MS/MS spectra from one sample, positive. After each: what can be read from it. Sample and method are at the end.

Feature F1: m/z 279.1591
67.0542 18 C5H7+
81.0699 29 C6H9+
95.0855 29 C7H11+
109.1011 28 C8H13+
149.0233 29 C8H5O3+
202.0777 100
203.0828 16
219.1744 52
261.2213 13
279.1567 42 C16H23O4+ (precursor)
Identity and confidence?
The ion is C16H23O4+. Elutes at 579 s.

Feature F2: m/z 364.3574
72.0808 55 C4H10N+
86.0964 9 C5H12N+
202.0777 11
203.0820 2
341.1425 3
364.3576 100 C24H46NO+ (precursor)
Which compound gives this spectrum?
Ion C24H46NO+, likely [M+H]+ of C24H45NO; structure open. Elutes at 579 s.

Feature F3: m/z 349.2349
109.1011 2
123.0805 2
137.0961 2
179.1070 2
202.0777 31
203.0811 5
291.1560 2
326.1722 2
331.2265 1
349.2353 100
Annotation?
The ion is C19H34NaO4+. This ion alone may not settle the call. Elutes at 580 s.

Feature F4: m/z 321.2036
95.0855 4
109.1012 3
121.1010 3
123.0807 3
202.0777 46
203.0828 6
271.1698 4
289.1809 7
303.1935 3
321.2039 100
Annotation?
The ion is C17H30NaO4+. This ion alone may not settle the call. Elutes at 582 s.

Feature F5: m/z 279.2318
67.0542 17 C5H7+
81.0699 31 C6H9+
95.0855 34 C7H11+
109.1012 29 C8H13+
123.1168 16 C9H15+
137.0961 21 C9H13O+
202.0777 63
223.0753 28
251.0702 16
279.2312 100 C18H31O2+ (precursor)
Best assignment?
The ion is C18H31O2+. Elutes at 582 s.

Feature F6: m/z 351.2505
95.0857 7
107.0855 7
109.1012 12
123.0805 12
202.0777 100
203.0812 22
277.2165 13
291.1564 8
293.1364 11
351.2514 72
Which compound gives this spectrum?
The ion is C19H36NaO4+. This ion alone may not settle the call. Elutes at 584 s.

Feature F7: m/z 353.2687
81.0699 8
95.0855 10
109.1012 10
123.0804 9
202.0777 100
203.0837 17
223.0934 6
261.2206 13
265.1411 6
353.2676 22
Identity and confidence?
Ion C21H37O4+, likely [M+H]+ of C21H36O4; structure open. Some main peaks are unassigned, so the spectrum may be mixed. Elutes at 585 s.

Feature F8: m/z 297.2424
69.0699 9 C5H9+
95.0855 13 C7H11+
109.1012 26 C8H13+
123.1169 11 C9H15+
137.0965 10 C9H13O+
149.1325 15 C11H17+
202.0777 100
203.0824 15
237.2046 9
279.2320 52 C18H31O2+ loss of H2O
Annotation?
Ion C18H33O3+, likely [M+H]+ of C18H32O3; structure open. Elutes at 585 s.

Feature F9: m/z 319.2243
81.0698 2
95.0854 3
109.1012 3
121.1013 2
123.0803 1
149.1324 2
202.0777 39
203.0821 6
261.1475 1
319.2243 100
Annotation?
The ion is C18H32NaO3+. This ion alone may not settle the call. Elutes at 585 s.

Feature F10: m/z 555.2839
81.0698 20 C6H9+
95.0855 19 C7H11+
121.1012 36 C9H13+
135.1168 31 C10H15+
202.0777 54
219.2106 66 C16H27+
237.2213 100 C16H29O+
255.2320 19 C16H31O2+
311.2579 78 C19H35O3+
329.2686 35 C19H37O4+
Identity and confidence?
Ion C25H47O11S+, likely [M+H]+ of C25H46O11S; structure open. Likely class: Glycerolipids. Elutes at 590 s.

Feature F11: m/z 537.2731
81.0698 15 C6H9+
109.0284 20 C6H5O2+
111.0440 22 C6H7O2+
127.0390 18 C6H7O3+
135.1169 15 C10H15+
191.0009 19 C6H7O5S+
202.0777 27
237.2212 41 C16H29O+
311.2581 25 C19H35O3+
537.2717 100 C25H45O10S+ (precursor)
What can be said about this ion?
Tentative composition C25H45O10S+. This ion alone may not settle the call. Elutes at 591 s.

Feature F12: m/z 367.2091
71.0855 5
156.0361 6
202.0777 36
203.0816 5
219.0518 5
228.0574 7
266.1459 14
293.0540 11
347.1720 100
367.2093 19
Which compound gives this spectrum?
Tentative composition C18H32NaO6+. This ion alone may not settle the call. Some main peaks are unassigned, so the spectrum may be mixed. Elutes at 594 s.

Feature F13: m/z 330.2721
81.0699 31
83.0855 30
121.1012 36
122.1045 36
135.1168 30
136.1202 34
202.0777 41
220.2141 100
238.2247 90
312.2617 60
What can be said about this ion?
The ion is C19H37O4+. The selected precursor is its M+1 isotope peak. Elutes at 595 s.

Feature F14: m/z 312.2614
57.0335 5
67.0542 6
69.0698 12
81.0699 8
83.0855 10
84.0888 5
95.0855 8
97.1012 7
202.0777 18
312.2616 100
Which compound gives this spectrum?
The ion is C19H35O3+. The selected precursor is its M+1 isotope peak. Elutes at 596 s.

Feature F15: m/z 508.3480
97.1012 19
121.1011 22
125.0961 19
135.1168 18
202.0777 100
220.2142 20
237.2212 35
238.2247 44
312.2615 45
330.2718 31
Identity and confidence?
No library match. No formula scored well. By mass alone: 135.1168 C10H15+, 125.0961 C8H13O+, 121.1011 C9H13+, 97.1012 C7H13+. Elutes at 596 s.

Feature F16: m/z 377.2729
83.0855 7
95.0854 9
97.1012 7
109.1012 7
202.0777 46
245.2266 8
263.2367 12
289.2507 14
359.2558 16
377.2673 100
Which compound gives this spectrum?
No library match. No formula scored well. By mass alone: 109.1012 C8H13+, 97.1012 C7H13+, 95.0854 C7H11+, 83.0855 C6H11+. Elutes at 598 s.

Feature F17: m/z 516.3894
86.0965 2
104.1070 47 C5H14NO+
132.1019 9 C6H14NO2+
202.0777 14
203.0805 2
516.3895 100 C28H54NO7+ (precursor)
Which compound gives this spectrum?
[M+H]+ of C28H53NO7; a weak lead is LDGCC 18:1, CCCCCCCCC=CCCCCCCCC(=O)OCC(O)COC(OCC[N+](C)(C)C)C(=O)[O-] or something close to it. A better scan would help confirm this. Elutes at 599 s.
Candidates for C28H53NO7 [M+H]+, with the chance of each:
- LDGCC 18:1, CCCCCCCCC=CCCCCCCCC(=O)OCC(O)COC(OCC[N+](C)(C)C)C(=O)[O-]: 59%
- not listed: 41%

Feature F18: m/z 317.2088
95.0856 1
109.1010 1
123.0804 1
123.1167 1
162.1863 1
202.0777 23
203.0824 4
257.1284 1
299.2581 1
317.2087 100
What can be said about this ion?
Tentative composition C18H30NaO3+. This ion alone may not settle the call. Elutes at 599 s.

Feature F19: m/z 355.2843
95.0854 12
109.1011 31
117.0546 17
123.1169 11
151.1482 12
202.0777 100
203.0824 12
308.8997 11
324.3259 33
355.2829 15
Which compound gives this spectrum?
Ion C21H39O4+, likely [M+H]+ of C21H38O4; structure open. Some main peaks are unassigned, so the spectrum may be mixed. Elutes at 600 s.

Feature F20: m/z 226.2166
69.0698 21 C5H9+
83.0855 22 C6H11+
95.0855 20 C7H11+
97.1011 18 C7H13+
180.1745 21 C12H22N+ loss of C2H6O
191.1793 25 C14H23+ loss of H2O + NH3
202.0777 100
203.0820 18
209.1903 21 C14H25O+ loss of NH3
226.2164 94 C14H28NO+ (precursor)
What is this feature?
Ion C14H28NO+, likely [M+H]+ of C14H27NO; structure open. Elutes at 601 s.

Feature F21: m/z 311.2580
69.0699 22 C5H9+
81.0699 20 C6H9+
83.0855 21 C6H11+
95.0854 22 C7H11+
97.1012 16 C7H13+
109.1011 15 C8H13+
135.1170 13 C10H15+
202.0777 56
279.2321 17 C18H31O2+ loss of CH4O
311.2573 100 C19H35O3+ (precursor)
Best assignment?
The ion is C19H35O3+. Elutes at 602 s.

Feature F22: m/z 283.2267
69.0698 18 C5H9+
95.0854 13 C7H11+
109.1013 16 C8H13+
121.1011 20 C9H13+
135.1171 16 C10H15+
139.1118 37 C9H15O+
202.0777 100
203.0816 17
265.2165 38 C17H29O2+ loss of H2O
283.2249 25 C17H31O3+ (precursor)
Which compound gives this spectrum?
Ion C17H31O3+, likely [M+H]+ of C17H30O3; structure open. Elutes at 602 s.

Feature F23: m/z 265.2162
67.0543 24 C5H7+
69.0699 28 C5H9+
81.0699 40 C6H9+
95.0855 38 C7H11+
109.1012 29 C8H13+
121.1013 27 C9H13+
135.1170 23 C10H15+
139.1118 40 C9H15O+
202.0777 100
265.2152 58 C17H29O2+ (precursor)
Annotation?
The ion is C17H29O2+. Elutes at 602 s.

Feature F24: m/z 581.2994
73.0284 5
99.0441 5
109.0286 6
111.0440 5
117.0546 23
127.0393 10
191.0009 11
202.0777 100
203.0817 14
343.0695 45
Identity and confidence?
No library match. No formula scored well. By mass alone: 127.0393 C6H7O3+, 117.0546 C5H9O3+, 109.0286 C6H5O2+, 99.0441 C5H7O2+, 73.0284 C3H5O2+. Elutes at 603 s.

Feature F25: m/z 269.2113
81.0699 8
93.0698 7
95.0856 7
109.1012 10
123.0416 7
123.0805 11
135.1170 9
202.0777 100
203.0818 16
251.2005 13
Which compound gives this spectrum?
Ion C16H29O3+, likely [M+H]+ of C16H28O3; structure open. Some main peaks are unassigned, so the spectrum may be mixed. Elutes at 604 s.

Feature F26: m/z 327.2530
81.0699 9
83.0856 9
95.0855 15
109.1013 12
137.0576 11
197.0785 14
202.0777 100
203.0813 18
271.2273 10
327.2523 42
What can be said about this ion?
Ion C19H35O4+, likely [M+H]+ of C19H34O4; structure open. Elutes at 604 s.

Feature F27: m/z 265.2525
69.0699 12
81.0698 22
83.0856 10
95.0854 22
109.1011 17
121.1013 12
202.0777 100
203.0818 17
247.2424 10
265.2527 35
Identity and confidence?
Ion C18H33O+, likely [M+H]+ of C18H32O; structure open. Elutes at 606 s.

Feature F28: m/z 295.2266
67.0542 12 C5H7+
69.0699 12 C5H9+
81.0699 15 C6H9+
93.0699 14 C7H9+
95.0492 14 C6H7O+
107.0855 13 C8H11+
151.1118 33 C10H15O+
202.0777 26
277.2162 100 C18H29O2+ loss of H2O
295.2269 14 C18H31O3+ (precursor)
Which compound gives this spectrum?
A weak lead: FA 18:3;O, C18H30O3, [M+H]+. Elutes at 606 s.

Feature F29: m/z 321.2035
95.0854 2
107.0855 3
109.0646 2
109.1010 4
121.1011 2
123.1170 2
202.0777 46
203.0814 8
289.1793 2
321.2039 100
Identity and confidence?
The ion is C17H30NaO4+. This ion alone may not settle the call. Elutes at 606 s.

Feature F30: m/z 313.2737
57.0699 19 C4H9+
69.0698 12 C5H9+
71.0855 19 C5H11+
81.0698 12 C6H9+
83.0855 17 C6H11+
85.1012 15 C6H13+
95.0855 18 C7H11+
109.1011 11 C8H13+
202.0777 24
313.2737 100 C19H37O3+ (precursor)
Annotation?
The ion is C19H37O3+. Likely class: Glycerolipids. Possibly formed in the source. Elutes at 608 s.

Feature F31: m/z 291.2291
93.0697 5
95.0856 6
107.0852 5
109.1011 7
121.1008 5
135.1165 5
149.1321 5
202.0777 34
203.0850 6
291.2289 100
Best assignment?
The ion is C17H32NaO2+. This ion alone may not settle the call. Elutes at 609 s.

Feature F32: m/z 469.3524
57.0699 12 C4H9+
71.0855 13 C5H11+
83.0855 41 C6H11+
95.0855 12 C7H11+
111.0805 21 C7H11O+
157.0860 11 C8H13O3+
175.0965 35 C8H15O4+
202.0777 11
213.1122 10 C11H17O4+
469.3524 100 C27H49O6+ (precursor)
Which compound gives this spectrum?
Tentative composition C27H49O6+. Elutes at 610 s.

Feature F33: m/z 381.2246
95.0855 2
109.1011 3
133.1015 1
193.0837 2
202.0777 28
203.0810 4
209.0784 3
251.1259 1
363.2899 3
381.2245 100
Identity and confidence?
Ion C19H34NaO6+, likely [M+Na]+ of C19H34O6; structure open. Elutes at 610 s.

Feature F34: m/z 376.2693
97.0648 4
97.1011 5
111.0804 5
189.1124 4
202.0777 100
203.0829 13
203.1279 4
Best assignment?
Tentative composition C19H38NO6+. This ion alone may not settle the call. Elutes at 611 s.

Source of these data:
Listed for the study as a whole: Synechococcus, environmental samples
Instrument: Orbitrap Exploris 480
Study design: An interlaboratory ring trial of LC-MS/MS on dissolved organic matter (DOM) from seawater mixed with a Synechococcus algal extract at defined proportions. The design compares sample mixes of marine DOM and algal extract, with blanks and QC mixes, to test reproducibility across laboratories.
Material: algal extract only
Method: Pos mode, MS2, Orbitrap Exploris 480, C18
Dataset: DOM Interlab Ring Trial LCMS - Lab 26
MassIVE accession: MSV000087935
